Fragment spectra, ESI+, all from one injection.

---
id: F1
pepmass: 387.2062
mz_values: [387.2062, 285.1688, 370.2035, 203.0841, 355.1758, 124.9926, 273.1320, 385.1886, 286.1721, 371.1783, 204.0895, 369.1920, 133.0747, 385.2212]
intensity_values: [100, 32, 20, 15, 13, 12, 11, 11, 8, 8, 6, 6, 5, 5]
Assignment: No annotation. Eluted at 249 s.

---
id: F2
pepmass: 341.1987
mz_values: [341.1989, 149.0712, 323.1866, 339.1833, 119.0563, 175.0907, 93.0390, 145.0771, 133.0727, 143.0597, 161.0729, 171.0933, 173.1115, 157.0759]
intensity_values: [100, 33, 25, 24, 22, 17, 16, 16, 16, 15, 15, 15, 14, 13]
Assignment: Precursor loses H2O to 323.1866. By mass alone: 157.0759 C10H9N2+. Eluted at 251 s.

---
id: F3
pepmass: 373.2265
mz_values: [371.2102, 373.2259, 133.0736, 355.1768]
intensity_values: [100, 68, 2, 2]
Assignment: Ion formula probably C25H29N2O+. This scan alone may not settle the call. Eluted at 252 s.

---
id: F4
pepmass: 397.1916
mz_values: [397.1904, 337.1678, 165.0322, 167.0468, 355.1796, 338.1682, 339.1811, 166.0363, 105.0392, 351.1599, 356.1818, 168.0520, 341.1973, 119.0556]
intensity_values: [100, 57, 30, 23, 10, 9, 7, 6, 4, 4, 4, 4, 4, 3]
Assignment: Precursor loses C2H2O to 355.1796. Eluted at 257 s.

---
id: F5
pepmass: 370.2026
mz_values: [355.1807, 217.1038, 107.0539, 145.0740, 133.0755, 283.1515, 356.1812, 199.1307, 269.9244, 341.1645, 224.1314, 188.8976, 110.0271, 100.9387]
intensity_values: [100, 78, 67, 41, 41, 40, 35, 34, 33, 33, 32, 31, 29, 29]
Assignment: No annotation. Eluted at 257 s.

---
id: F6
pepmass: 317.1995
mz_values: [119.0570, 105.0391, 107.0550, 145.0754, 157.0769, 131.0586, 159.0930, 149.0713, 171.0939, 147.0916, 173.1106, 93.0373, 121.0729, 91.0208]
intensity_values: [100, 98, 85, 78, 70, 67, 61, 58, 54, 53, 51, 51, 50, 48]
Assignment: Unassigned. Eluted at 259 s.

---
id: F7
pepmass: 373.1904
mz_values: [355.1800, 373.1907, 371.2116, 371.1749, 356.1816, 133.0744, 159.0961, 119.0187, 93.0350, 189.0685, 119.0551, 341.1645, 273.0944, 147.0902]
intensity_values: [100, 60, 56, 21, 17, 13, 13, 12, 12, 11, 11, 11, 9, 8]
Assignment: Precursor loses H2O to 355.1800, CH4O to 341.1645. Eluted at 259 s.

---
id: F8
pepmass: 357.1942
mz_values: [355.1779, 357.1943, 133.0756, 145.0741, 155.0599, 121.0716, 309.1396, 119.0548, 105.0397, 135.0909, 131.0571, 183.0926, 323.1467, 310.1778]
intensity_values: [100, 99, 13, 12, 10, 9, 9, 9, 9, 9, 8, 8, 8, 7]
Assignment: Formula candidates: C17H30N2O4P+ (score 0.14, explains 39%). Eluted at 259 s.

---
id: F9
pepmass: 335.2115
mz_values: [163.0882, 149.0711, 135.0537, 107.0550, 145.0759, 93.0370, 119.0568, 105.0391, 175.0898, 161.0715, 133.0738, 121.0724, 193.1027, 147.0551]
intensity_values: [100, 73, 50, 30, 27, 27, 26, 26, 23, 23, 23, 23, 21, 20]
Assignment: By mass alone: 145.0759 C9H9N2+. Eluted at 260 s.

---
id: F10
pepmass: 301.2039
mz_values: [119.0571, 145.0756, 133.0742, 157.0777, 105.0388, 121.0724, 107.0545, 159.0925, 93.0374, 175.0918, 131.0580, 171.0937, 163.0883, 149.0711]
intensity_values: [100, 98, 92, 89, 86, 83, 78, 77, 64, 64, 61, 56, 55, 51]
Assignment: No annotation. Eluted at 260 s.

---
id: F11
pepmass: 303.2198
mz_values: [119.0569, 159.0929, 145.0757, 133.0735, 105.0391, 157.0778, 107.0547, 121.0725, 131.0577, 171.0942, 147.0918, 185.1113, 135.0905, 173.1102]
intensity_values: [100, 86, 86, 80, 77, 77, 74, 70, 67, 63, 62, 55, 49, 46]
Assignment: Unknown. Eluted at 270 s.

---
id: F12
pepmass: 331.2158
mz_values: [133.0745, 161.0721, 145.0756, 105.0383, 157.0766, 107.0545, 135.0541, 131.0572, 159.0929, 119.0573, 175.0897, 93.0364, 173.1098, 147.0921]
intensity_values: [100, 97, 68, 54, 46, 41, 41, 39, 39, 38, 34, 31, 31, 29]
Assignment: By mass alone: 157.0766 C10H9N2+, 145.0756 C9H9N2+. Eluted at 271 s.

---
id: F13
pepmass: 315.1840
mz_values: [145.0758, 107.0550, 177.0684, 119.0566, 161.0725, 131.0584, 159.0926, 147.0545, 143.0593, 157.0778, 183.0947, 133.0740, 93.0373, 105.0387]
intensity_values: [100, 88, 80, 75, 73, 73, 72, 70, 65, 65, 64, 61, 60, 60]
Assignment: By mass alone: 145.0758 C9H9N2+. Eluted at 277 s.

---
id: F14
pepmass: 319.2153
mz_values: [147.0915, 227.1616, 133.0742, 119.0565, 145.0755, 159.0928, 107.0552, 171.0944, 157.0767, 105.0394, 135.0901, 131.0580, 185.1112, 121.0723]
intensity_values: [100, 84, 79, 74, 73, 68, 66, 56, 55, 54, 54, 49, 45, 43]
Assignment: By mass alone: 145.0755 C9H9N2+. Eluted at 278 s.

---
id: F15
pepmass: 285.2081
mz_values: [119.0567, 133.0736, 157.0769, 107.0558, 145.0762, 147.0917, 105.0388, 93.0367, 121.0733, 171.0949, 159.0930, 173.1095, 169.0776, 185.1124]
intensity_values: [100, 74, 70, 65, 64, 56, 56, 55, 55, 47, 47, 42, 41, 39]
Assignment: By mass alone: 145.0762 C9H9N2+. Eluted at 279 s.

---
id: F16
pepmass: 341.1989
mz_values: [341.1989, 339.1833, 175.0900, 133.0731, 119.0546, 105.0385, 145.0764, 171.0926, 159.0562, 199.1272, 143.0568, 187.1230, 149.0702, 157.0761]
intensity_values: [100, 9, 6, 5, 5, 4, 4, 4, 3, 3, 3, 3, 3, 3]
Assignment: By mass alone: 157.0761 C10H9N2+, 145.0764 C9H9N2+. Eluted at 284 s.

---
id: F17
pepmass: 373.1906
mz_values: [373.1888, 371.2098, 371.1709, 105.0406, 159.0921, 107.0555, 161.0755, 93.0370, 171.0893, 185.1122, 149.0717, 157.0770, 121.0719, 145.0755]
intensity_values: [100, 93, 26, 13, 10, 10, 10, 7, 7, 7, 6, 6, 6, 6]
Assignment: By mass alone: 145.0755 C9H9N2+. Eluted at 285 s.

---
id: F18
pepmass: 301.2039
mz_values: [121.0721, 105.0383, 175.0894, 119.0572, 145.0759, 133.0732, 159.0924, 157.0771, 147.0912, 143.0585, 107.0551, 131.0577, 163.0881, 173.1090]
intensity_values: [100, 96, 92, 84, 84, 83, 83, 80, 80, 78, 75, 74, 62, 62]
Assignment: By mass alone: 145.0759 C9H9N2+. Eluted at 285 s.

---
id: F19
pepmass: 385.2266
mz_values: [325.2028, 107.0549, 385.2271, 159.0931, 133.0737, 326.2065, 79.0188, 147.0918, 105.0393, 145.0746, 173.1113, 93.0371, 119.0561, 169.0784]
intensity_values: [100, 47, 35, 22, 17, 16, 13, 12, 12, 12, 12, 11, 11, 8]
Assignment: No annotation. Eluted at 286 s.

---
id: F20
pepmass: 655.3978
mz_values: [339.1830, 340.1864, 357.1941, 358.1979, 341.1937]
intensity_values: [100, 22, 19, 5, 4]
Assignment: Ion formula C40H56NaO6+; adduct and structure open. Eluted at 287 s.

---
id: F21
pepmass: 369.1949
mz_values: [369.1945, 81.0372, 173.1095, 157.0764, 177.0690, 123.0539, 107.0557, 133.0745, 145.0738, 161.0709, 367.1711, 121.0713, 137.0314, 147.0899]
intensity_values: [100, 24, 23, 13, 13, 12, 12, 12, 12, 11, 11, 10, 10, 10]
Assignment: By mass alone: 157.0764 C10H9N2+. Eluted at 287 s.

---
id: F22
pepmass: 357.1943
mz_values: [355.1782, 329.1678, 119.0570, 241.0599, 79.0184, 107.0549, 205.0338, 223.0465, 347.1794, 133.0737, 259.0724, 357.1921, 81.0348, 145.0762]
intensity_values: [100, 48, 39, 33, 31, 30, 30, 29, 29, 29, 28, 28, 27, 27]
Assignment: By mass alone: 145.0762 C9H9N2+, 79.0184 C5H3O+. Eluted at 290 s.

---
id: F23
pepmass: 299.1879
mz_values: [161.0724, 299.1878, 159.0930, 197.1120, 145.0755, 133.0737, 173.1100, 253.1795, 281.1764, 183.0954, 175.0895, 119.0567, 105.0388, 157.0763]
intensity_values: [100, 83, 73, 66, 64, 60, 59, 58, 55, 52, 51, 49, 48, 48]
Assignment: Precursor loses H2O to 281.1764. By mass alone: 157.0763 C10H9N2+, 145.0755 C9H9N2+. Eluted at 293 s.

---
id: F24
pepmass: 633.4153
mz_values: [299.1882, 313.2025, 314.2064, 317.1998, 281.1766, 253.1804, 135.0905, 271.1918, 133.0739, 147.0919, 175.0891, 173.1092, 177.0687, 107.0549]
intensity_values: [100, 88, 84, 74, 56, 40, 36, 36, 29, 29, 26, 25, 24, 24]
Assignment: Ion formula probably C40H57O6+. Another ion of the same compound would help confirm this. Much of the strong signal is not assigned to this ion. Eluted at 294 s.

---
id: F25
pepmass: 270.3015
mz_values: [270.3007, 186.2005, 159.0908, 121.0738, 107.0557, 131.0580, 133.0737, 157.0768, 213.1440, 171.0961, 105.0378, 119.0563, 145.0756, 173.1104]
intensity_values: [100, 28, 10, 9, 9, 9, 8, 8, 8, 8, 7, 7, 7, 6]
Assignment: No annotation. Eluted at 298 s.

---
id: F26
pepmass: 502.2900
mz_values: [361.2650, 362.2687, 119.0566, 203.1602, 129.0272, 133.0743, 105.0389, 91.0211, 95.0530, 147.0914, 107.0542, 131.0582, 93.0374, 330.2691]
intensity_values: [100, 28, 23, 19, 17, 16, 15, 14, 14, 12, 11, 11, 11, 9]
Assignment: Unassigned. Eluted at 301 s.

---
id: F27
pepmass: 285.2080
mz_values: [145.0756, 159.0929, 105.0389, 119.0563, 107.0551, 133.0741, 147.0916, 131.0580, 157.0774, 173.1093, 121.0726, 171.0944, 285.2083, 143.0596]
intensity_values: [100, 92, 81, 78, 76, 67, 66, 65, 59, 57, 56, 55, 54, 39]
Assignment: By mass alone: 145.0756 C9H9N2+. Eluted at 301 s.

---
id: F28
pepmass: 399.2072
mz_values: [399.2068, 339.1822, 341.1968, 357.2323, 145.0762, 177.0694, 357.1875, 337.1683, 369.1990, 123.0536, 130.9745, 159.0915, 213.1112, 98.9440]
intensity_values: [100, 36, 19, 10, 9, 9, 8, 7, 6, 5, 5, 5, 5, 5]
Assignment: By mass alone: 145.0762 C9H9N2+. Eluted at 302 s.

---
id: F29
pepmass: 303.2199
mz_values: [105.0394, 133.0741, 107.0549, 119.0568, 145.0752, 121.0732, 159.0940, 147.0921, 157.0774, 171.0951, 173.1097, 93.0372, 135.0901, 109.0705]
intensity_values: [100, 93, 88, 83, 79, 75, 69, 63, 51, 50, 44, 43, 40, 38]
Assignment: Unknown. Eluted at 303 s.

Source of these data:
Source: Sarcophyton glaucum
Instrument: maXis
Sample metadata: material: soft coral crude extract; extract: dichloromethane-methanol (1:1); latitude and longitude as deposited: 7.31 N, 134.23 E; strain: S. glaucum clade D; method: C18 reverse phase, ESI positive, maXis; setting: Siaies Tunnel
Study: Sarcophyton coral samples from Palau
